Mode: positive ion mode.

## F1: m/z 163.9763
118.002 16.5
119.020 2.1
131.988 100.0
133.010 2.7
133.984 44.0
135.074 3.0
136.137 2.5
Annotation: Likely inorganic or metal-containing ion. A better scan would help confirm this. Confidence 0.78. Eluted at 978 s.

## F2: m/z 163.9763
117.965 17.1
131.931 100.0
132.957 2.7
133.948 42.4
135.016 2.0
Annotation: Likely inorganic or metal-containing ion. A better scan would help confirm this. Confidence 0.66. Eluted at 962 s.

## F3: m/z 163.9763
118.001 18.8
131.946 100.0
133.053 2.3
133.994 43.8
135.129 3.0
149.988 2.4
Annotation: Likely inorganic or metal-containing ion. A better scan would help confirm this. Confidence 0.76. Eluted at 976 s.

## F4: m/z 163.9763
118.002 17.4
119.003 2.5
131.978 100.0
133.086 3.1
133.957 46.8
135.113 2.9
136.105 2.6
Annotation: Likely inorganic or metal-containing ion. A better scan would help confirm this. Confidence 0.75. Eluted at 969 s.

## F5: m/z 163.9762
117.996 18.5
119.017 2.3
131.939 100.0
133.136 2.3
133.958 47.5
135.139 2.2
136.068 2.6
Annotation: Likely inorganic or metal-containing ion. A better scan would help confirm this. Confidence 0.73. Eluted at 979 s.

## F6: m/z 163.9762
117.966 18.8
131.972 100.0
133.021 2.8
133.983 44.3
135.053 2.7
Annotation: Likely inorganic or metal-containing ion. A better scan would help confirm this. Confidence 0.65. Eluted at 989 s.

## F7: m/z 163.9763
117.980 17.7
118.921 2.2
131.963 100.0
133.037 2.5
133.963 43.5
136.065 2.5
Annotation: Reads as iron adduct ion (FeC3H8O4+). A better scan would help confirm this. Confidence 0.87. Eluted at 977 s.

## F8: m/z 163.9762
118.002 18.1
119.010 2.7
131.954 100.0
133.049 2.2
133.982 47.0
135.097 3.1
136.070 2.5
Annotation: Likely inorganic or metal-containing ion. A better scan would help confirm this. Confidence 0.77. Eluted at 991 s.

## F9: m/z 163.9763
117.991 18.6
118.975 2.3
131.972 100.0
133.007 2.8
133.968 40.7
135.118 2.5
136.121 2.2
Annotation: Likely inorganic or metal-containing ion. A better scan would help confirm this. Confidence 0.69. Eluted at 965 s.

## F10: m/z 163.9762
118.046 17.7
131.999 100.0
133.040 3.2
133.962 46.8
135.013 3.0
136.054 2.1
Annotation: Likely inorganic or metal-containing ion. A better scan would help confirm this. Confidence 0.74. Eluted at 994 s.

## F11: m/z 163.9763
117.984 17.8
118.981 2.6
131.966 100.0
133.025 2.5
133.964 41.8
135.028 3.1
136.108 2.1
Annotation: Likely inorganic or metal-containing ion. A better scan would help confirm this. Confidence 0.76. Eluted at 974 s.

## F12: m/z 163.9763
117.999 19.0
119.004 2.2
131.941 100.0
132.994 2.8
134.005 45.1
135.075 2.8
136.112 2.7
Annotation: Likely inorganic or metal-containing ion. A better scan would help confirm this. Confidence 0.59. Eluted at 995 s.

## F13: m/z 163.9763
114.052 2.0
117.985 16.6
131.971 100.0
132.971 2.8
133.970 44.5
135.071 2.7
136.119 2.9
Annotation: Likely inorganic or metal-containing ion. A better scan would help confirm this. Confidence 0.73. Eluted at 964 s.

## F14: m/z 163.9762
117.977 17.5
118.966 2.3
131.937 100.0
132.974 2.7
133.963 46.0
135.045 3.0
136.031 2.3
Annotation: Likely inorganic or metal-containing ion. A better scan would help confirm this. Confidence 0.74. Eluted at 985 s.

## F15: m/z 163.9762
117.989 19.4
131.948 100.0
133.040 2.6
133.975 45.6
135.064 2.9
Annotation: Likely inorganic or metal-containing ion. A better scan would help confirm this. Confidence 0.72. Eluted at 984 s.

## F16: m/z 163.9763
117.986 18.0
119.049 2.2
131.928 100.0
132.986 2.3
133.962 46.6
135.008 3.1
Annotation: Likely inorganic or metal-containing ion. A better scan would help confirm this. Confidence 0.75. Eluted at 988 s.

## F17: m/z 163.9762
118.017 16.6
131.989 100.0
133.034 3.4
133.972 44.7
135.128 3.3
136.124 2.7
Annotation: Likely inorganic or metal-containing ion. A better scan would help confirm this. Confidence 0.77. Eluted at 975 s.

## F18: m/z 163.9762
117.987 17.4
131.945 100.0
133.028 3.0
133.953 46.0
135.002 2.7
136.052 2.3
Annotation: Likely inorganic or metal-containing ion. Confidence 0.80. Eluted at 992 s.

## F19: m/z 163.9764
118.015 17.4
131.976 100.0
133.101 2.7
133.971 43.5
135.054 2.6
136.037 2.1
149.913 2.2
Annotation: Likely inorganic or metal-containing ion. A better scan would help confirm this. Confidence 0.66. Eluted at 966 s.

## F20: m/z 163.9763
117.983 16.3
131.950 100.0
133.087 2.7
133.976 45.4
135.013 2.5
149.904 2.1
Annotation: Likely inorganic or metal-containing ion. A better scan would help confirm this. Confidence 0.72. Eluted at 972 s.

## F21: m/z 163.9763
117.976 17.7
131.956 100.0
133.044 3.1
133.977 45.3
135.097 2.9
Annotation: Likely inorganic or metal-containing ion. A better scan would help confirm this. Confidence 0.75. Eluted at 981 s.

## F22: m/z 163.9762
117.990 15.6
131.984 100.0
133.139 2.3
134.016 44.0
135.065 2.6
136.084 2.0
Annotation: Reads as nickel adduct ion (NiC7H6O+). A better scan would help confirm this. Confidence 0.64. Eluted at 986 s.

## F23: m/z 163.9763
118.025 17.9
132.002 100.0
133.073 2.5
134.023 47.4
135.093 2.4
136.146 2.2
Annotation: Likely inorganic or metal-containing ion. A better scan would help confirm this. Confidence 0.75. Eluted at 970 s.

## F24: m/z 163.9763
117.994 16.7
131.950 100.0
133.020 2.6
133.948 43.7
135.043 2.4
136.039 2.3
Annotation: Likely inorganic or metal-containing ion. A better scan would help confirm this. Confidence 0.69. Eluted at 973 s.

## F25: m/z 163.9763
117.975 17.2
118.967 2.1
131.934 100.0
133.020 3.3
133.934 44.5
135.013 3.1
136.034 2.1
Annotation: Likely inorganic or metal-containing ion. A better scan would help confirm this. Confidence 0.73. Eluted at 967 s.

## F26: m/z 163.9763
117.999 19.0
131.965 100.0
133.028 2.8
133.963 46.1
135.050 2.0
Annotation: Reads as iron adduct ion (FeC3H8O4+). A better scan would help confirm this. Confidence 0.88. Eluted at 983 s.

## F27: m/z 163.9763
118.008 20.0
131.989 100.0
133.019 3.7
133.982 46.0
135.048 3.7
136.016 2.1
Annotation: Likely inorganic or metal-containing ion. A better scan would help confirm this. Confidence 0.76. Eluted at 968 s.

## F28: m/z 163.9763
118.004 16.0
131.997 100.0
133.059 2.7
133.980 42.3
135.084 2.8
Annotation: Likely inorganic or metal-containing ion. A better scan would help confirm this. Confidence 0.75. Eluted at 971 s.

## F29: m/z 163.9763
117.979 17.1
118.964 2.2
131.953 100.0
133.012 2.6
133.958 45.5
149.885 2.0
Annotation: Likely inorganic or metal-containing ion. A better scan would help confirm this. Confidence 0.53. Eluted at 980 s.

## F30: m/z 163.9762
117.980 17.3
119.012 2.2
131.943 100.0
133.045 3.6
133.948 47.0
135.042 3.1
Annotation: Likely inorganic or metal-containing ion. A better scan would help confirm this. Confidence 0.77. Eluted at 990 s.

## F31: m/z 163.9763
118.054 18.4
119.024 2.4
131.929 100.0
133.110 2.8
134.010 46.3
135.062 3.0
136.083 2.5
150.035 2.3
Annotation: Likely inorganic or metal-containing ion. A better scan would help confirm this. Confidence 0.58. Eluted at 972 s.

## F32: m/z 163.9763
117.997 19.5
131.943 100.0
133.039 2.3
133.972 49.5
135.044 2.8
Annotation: Likely inorganic or metal-containing ion. A better scan would help confirm this. Confidence 0.75. Eluted at 982 s.

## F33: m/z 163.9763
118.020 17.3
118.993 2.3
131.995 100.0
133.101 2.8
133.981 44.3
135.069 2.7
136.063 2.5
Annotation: Likely inorganic or metal-containing ion. A better scan would help confirm this. Confidence 0.77. Eluted at 963 s.

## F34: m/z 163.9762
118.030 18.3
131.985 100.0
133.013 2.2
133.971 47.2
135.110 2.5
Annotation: Reads as nickel adduct ion (NiC7H6O+). A better scan would help confirm this. Confidence 0.57. Eluted at 993 s.

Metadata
Sample origin: Homo sapiens
Instrument: LTQ Orbitrap Velos (Thermo Scientific)
Material: maternal plasma
Project: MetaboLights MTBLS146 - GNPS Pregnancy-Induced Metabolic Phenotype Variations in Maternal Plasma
Tags: Homo sapiens
